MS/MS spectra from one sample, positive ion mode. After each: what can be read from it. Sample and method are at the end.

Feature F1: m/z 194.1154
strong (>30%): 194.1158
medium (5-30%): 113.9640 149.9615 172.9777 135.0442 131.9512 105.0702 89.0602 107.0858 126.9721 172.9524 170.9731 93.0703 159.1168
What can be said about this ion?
Reads as inorganic or metal-containing ion. A better scan would help confirm this. Confidence 0.78. Elutes at 158 s.

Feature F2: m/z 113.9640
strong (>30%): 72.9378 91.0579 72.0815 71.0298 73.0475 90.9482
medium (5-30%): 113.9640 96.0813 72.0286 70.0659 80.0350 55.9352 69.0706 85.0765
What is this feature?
Likely iron adduct ion: FeC2H4NO+. A better scan would help confirm this. Confidence 0.95. Elutes at 157 s.

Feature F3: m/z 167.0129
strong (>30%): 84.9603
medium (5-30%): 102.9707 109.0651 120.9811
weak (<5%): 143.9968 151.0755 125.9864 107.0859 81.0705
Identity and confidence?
Reads as inorganic or metal-containing ion. Confidence 0.80. Elutes at 154 s.

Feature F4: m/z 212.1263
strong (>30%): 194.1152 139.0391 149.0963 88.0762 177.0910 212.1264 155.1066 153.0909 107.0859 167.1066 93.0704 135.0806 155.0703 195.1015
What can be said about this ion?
Neutral losses: H2O to 194.1152. Fragments with one fitting formula: 155.1066 C9H15O2+, 155.0703 C8H11O3+, 149.0963 C10H13O+, 139.0391 C7H7O3+, 135.0806 C9H11O+, 88.0762 C4H10NO+. Elutes at 147 s.

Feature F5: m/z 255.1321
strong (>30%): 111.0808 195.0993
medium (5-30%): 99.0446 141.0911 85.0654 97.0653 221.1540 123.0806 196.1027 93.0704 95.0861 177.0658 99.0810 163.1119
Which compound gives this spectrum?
Fragments with one fitting formula: 141.0911 C8H13O2+, 111.0808 C7H11O+, 99.0810 C6H11O+, 99.0446 C5H7O2+, 97.0653 C6H9O+, 95.0861 C7H11+, 85.0654 C5H9O+. Elutes at 155 s.

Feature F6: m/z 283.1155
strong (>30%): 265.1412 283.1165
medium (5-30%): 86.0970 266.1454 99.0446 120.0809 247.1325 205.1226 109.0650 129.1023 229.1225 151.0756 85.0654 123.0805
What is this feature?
Fragments with one fitting formula: 129.1023 C6H13N2O+, 123.0805 C8H11O+, 120.0809 C8H10N+, 109.0650 C7H9O+, 99.0446 C5H7O2+, 86.0970 C5H12N+, 85.0654 C5H9O+. Elutes at 147 s.

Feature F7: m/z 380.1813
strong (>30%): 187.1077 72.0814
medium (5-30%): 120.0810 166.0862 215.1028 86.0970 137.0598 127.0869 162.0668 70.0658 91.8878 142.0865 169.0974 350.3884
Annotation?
[M+H]+ of C18H25N3O6; a weak lead is Asp-Val-Phe, CC(C)C(NC(=O)C(N)CC(=O)O)C(=O)NC(Cc1ccccc1)C(=O)O or something close to it. Confidence 0.65. Elutes at 153 s.
Peak formulas, by exact mass: 70.0658 C4H8N+; 72.0814 C4H10N+; 86.0970 C5H12N+; 120.0810 C8H10N+; 127.0869 C6H11N2O+; 137.0598 C8H9O2+; 142.0865 C7H12NO2+; 162.0668 C8H8N3O+; 166.0862 C9H12NO2+; 169.0974 C8H13N2O2+; 187.1077 C8H15N2O3+; 215.1028 C9H15N2O4+
Ranked candidates for C18H25N3O6 [M+H]+: Asp-Val-Phe, CC(C)C(NC(=O)C(N)CC(=O)O)C(=O)NC(Cc1ccccc1)C(=O)O, p=65%; not listed, p=35%

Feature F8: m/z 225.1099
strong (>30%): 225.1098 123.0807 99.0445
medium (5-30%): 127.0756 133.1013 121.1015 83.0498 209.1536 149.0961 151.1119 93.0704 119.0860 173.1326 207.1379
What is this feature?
Fragments with one fitting formula: 127.0756 C7H11O2+, 99.0445 C5H7O2+, 83.0498 C5H7O+. Elutes at 152 s.

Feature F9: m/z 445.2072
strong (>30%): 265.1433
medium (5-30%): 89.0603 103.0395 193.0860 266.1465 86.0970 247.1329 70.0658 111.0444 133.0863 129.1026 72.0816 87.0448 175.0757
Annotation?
Neutral losses: C6H12O6 to 265.1433. Fragments with one fitting formula: 133.0863 C6H13O3+, 129.1026 C6H13N2O+, 111.0444 C6H7O2+, 103.0395 C4H7O3+, 89.0603 C4H9O2+, 86.0970 C5H12N+. Elutes at 150 s.

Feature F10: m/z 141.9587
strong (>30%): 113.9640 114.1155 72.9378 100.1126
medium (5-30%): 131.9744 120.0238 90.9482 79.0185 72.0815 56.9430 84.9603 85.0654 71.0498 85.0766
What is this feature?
Reads as inorganic or metal-containing ion. Confidence 0.80. Elutes at 154 s.

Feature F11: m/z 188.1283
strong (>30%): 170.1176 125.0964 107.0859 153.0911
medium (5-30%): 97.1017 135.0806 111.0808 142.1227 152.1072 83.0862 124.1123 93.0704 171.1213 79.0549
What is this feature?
[M+H]+ of C9H17NO3; best candidate, uncertain: 9-amino-9-oxononanoic acid, NC(=O)CCCCCCCC(=O)O. Confidence 0.51. Elutes at 152 s.
Peak formulas, by exact mass: 79.0549 C6H7+; 83.0862 C6H11+; 93.0704 C7H9+ (C2H9NO3 lost); 97.1017 C7H13+ (C2H5NO3 lost); 107.0859 C8H11+ (CH7NO3 lost); 111.0808 C7H11O+ (C2H7NO2 lost); 124.1123 C8H14N+ (CH2O2 + H2O lost); 125.0964 C8H13O+ (CH5NO2 lost); 135.0806 C9H11O+ (2 H2O + NH3 lost); 142.1227 C8H16NO+ (CH2O2 lost); 152.1072 C9H14NO+ (2 H2O lost); 153.0911 C9H13O2+ (H2O + NH3 lost); 170.1176 C9H16NO2+ (H2O lost)
Ranked candidates for C9H17NO3 [M+H]+: 9-amino-9-oxononanoic acid, NC(=O)CCCCCCCC(=O)O, p=51%; 8-amino-7-oxononanoic acid, CC(N)C(=O)CCCCCC(=O)O, p=7%; 8-amino-2-methyl-8-oxooctanoic acid, CC(CCCCCC(N)=O)C(=O)O, p=5%; not listed, p=37%

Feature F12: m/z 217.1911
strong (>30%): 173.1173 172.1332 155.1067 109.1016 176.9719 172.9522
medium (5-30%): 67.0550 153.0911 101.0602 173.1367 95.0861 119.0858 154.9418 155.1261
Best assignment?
Ion formula probably C11H25N2O2+. This ion alone may not settle the call. Much of the strong signal is not assigned to this ion. Elutes at 153 s.

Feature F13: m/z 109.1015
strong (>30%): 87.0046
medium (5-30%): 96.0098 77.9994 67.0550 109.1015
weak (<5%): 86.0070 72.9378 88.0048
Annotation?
Ion formula C8H13+; adduct and structure open. A better scan would help confirm this. Much of the strong signal is not assigned to this ion. Elutes at 155 s.

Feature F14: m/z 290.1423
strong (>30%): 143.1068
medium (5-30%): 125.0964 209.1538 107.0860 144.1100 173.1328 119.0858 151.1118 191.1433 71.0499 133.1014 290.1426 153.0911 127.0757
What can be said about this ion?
Candidate ion formulas, none certain: C13H24NO4S+ 0.69. Top candidate: [M+H]+ of C13H23NO4S. Under C13H24NO4S+: fragment formulas: 209.1538 C13H21O2+, 191.1433 C13H19O+, 153.0911 C9H13O2+, 151.1118 C10H15O+, 143.1068 C8H15O2+, 133.1014 C10H13+, 127.0757 C7H11O2+, 125.0964 C8H13O+, 119.0858 C9H11+, 107.0860 C8H11+, 71.0499 C4H7O+. Elutes at 149 s.

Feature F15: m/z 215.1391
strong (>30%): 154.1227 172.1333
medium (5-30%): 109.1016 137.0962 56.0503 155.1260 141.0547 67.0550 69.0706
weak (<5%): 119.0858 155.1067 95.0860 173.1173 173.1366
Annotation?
Likely Dethiobiotin, CC1NC(=O)NC1CCCCCC(=O)O (C10H18N2O3, [M+H]+). Confidence 0.78. Elutes at 154 s.
Peak formulas, by exact mass: 56.0503 C3H6N+; 67.0550 C5H7+; 69.0706 C5H9+; 95.0860 C7H11+; 109.1016 C8H13+; 119.0858 C9H11+ (CH8N2O3 lost); 137.0962 C9H13O+ (CH6N2O2 lost); 141.0547 C7H9O3+ (C3H10N2 lost); 154.1227 C9H16NO+ (CH3NO2 lost); 155.1067 C9H15O2+ (CH4N2O lost); 172.1333 C9H18NO2+ (HNCO lost); 173.1173 C9H17O3+ (CH2N2 lost)
Ranked candidates for C10H18N2O3 [M+H]+: Dethiobiotin, CC1NC(=O)NC1CCCCCC(=O)O, p=78%; not listed, p=22%

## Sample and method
Sample origin: Homo sapiens
Acquired on: Q Exactive
Study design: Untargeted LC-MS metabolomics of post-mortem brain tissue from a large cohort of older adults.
Run details: material: brain tissue
Data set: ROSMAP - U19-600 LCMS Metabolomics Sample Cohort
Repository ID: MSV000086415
